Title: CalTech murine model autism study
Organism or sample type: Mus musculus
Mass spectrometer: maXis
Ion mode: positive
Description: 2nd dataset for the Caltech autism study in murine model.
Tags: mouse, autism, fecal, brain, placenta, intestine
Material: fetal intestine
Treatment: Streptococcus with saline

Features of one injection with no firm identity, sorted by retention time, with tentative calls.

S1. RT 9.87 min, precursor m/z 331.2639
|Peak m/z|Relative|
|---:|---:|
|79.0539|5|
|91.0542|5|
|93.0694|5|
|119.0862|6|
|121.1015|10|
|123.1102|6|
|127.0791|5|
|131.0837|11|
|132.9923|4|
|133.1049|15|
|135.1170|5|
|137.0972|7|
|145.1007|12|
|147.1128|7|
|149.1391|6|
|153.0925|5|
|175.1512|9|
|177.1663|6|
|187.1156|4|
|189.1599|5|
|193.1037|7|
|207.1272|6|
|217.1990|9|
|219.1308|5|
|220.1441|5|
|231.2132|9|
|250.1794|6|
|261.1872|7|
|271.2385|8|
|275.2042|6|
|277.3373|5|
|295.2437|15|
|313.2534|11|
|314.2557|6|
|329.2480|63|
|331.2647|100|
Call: The ion is C22H35O2+.

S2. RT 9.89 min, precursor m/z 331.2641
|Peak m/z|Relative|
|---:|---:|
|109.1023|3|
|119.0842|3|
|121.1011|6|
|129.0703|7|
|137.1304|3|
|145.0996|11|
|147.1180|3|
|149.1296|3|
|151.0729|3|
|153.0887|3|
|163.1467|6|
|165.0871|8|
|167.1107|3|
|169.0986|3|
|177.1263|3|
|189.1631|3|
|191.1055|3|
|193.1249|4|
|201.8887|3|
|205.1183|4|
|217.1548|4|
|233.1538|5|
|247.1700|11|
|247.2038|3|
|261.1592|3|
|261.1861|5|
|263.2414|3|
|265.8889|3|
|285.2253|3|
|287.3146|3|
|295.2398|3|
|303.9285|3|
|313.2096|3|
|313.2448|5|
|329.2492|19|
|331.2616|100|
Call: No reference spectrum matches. Formula: undetermined. Small ions: 147.1180 C11H15+, 129.0703 C10H9+, 121.1011 C9H13+.

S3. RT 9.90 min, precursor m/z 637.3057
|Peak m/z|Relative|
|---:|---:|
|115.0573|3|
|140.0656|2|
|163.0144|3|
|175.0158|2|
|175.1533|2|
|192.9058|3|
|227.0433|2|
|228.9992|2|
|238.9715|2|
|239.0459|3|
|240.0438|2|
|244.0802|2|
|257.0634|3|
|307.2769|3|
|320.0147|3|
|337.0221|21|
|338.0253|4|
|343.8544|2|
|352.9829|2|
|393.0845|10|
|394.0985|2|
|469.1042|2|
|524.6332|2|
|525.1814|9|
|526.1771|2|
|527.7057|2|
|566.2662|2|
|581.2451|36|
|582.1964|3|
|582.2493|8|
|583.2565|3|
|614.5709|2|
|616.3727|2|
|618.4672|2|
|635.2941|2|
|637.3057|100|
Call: Ion formula probably C23H46N6NaO13+. A better scan would help confirm this.

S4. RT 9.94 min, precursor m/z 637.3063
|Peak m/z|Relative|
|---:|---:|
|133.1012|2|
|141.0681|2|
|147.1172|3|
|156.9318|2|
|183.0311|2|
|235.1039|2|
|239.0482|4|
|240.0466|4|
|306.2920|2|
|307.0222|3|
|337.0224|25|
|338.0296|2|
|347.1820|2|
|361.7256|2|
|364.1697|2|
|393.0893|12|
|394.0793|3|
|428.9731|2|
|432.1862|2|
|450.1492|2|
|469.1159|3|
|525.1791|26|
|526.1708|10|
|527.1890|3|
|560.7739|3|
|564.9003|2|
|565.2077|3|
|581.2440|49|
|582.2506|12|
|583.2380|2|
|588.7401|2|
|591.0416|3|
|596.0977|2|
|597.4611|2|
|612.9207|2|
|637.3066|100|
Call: Ion formula probably C23H46N6NaO13+. A better scan would help confirm this.
Possible structures for C23H46N6O13 [M+Na]+ (probability): Neomycin, NCC1OC(OC2C(CO)OC(OC3C(O)C(N)CC(N)C3OC3OC(CN)C(O)C(O)C3N)C2O)C(N)C(O)C1O (0.23); other (0.77)
Fragment ions: m/z 133.1012 C10H13+; m/z 147.1172 C11H15+; m/z 235.1039 C7H15N4O5+; m/z 240.0466 C5H10N3O8+; m/z 306.2920 C19H36N3+; m/z 469.1159 C11H22N6NaO13+ (loss of C12H24); m/z 525.1791 C15H30N6NaO13+ (loss of C8H16); m/z 565.2077 C18H34N6NaO13+ (loss of C5H12); m/z 637.3066 precursor

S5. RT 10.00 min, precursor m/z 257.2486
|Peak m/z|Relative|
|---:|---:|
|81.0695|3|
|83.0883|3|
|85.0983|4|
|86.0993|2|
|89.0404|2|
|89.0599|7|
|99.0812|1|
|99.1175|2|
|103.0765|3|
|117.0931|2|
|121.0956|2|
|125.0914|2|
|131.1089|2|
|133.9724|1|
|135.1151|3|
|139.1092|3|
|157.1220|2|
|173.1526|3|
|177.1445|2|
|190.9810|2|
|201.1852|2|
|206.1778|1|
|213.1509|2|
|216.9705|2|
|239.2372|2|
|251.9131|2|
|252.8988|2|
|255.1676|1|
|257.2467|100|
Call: C16H33O2+; most likely C16H32O2 as [M+H]+. No structure assigned.

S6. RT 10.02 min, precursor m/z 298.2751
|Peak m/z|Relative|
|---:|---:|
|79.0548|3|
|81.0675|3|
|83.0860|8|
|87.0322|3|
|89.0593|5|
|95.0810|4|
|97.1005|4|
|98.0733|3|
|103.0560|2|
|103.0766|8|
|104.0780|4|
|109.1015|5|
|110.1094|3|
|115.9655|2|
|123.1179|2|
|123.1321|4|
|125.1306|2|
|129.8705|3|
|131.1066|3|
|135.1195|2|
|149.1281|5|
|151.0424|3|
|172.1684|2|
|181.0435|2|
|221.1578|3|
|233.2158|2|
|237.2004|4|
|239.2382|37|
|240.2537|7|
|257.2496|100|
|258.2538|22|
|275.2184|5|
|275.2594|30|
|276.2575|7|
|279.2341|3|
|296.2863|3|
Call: The ion is C18H36NO2+. A better scan would help confirm this.

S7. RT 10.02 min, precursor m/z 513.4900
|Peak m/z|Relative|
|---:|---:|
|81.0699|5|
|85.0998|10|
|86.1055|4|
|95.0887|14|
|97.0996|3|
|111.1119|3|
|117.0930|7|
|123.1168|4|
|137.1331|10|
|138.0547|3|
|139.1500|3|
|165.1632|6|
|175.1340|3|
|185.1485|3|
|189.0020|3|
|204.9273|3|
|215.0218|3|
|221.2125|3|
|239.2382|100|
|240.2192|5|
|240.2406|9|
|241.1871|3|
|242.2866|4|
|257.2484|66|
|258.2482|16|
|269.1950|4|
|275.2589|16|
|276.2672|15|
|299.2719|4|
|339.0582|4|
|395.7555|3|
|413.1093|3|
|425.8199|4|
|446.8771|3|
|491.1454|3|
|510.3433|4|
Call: The ion is C32H65O4+. A better scan would help confirm this.
Fragment ions: m/z 81.0699 C6H9+; m/z 137.1331 C10H17+; m/z 165.1632 C12H21+; m/z 239.2382 C16H31O+; m/z 257.2484 C16H33O2+; m/z 275.2589 C16H35O3+

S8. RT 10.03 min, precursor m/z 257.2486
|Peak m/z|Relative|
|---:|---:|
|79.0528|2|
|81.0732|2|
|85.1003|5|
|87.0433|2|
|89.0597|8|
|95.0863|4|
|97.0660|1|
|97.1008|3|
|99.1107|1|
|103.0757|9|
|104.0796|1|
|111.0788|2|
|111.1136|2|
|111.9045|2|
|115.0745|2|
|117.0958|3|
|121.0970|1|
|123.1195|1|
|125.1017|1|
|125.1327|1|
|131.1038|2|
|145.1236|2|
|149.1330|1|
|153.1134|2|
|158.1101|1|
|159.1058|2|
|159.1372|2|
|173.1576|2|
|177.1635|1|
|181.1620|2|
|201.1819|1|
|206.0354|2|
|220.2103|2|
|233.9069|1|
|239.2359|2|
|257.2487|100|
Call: The ion is C16H33O2+.

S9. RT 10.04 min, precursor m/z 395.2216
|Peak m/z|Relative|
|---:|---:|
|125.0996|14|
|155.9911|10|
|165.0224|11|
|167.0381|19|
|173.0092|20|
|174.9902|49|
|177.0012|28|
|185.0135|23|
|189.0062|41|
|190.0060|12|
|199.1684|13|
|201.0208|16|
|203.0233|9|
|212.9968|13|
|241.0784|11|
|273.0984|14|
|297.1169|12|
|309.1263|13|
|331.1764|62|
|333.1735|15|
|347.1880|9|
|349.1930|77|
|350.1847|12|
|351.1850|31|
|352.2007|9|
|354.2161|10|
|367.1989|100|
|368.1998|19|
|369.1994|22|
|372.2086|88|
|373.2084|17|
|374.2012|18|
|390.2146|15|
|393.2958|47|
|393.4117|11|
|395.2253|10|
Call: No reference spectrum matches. Formula: undetermined. Small ions: 173.0092 C6H5O6+.

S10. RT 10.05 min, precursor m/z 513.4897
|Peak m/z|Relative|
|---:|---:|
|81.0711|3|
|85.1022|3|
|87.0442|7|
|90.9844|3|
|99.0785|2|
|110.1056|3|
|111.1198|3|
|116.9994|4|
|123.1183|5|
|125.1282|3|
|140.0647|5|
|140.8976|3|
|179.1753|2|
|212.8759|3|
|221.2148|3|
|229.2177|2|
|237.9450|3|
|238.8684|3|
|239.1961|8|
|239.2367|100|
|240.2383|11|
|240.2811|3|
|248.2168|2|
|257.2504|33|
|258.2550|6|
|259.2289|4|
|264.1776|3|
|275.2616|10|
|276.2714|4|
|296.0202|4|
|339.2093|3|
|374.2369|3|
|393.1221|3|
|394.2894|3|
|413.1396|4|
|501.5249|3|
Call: Ion formula probably C32H65O4+.
Fragment ions: m/z 87.0442 C4H7O2+; m/z 239.2367 C16H31O+

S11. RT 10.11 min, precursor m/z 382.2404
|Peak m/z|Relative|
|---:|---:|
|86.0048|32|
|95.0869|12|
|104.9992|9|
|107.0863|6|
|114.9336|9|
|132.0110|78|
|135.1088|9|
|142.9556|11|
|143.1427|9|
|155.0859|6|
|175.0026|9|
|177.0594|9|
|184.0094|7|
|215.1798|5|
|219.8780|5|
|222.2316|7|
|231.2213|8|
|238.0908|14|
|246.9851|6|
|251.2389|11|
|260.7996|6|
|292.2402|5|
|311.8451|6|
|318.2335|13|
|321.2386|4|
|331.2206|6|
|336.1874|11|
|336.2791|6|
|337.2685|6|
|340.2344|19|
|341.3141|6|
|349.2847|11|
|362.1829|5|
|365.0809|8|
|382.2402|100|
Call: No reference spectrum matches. Formula: undetermined. Small ions: 155.0859 C12H11+, 107.0863 C8H11+.

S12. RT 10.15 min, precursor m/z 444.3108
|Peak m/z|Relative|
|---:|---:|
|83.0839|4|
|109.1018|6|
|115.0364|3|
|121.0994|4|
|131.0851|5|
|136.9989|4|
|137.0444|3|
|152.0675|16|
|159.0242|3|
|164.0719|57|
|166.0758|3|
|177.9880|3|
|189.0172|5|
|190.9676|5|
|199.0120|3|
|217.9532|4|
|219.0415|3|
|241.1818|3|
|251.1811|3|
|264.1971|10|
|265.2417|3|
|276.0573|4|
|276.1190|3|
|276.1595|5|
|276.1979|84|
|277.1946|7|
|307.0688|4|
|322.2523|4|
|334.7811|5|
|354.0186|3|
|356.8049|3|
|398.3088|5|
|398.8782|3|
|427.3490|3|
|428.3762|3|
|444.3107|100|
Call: Ion formula probably C27H42NO4+.
Fragment ions: m/z 109.1018 C8H13+; m/z 131.0851 C10H11+; m/z 164.0719 C9H10NO2+; m/z 251.1811 C19H23+ (loss of C8H19NO4); m/z 264.1971 C16H26NO2+ (loss of C11H16O2); m/z 276.1595 C16H22NO3+ (loss of C11H20O); m/z 276.1979 C17H26NO2+ (loss of C10H16O2); m/z 322.2523 C23H32N+ (loss of C4H10O4); m/z 444.3107 precursor

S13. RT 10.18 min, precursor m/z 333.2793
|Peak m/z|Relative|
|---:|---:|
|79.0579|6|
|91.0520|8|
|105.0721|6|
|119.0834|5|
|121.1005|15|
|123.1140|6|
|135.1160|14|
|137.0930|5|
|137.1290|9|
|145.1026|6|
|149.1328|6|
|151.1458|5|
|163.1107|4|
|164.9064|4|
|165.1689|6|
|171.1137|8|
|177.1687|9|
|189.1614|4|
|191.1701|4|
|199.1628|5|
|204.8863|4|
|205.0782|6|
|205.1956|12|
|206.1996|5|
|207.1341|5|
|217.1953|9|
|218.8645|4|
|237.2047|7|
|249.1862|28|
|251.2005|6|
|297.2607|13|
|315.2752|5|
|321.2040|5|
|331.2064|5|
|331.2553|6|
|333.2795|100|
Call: The ion is C22H37O2+.

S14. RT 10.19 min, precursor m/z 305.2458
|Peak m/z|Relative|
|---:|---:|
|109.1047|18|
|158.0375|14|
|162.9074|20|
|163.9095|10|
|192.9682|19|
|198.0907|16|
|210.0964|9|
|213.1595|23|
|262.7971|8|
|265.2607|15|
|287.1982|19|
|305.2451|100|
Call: The ion is C18H34NaO2+. This ion alone may not settle the call.

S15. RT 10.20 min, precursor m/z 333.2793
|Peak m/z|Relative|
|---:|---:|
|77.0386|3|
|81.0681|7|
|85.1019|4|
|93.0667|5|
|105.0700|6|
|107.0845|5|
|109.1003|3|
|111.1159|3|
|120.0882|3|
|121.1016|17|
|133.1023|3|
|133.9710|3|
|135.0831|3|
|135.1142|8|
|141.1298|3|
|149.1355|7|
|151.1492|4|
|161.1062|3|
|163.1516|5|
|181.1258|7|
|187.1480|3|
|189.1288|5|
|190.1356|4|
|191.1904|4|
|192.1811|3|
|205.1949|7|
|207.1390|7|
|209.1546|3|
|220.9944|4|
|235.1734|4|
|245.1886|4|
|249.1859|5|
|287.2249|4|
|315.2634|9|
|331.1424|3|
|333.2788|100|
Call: The ion is C22H37O2+.
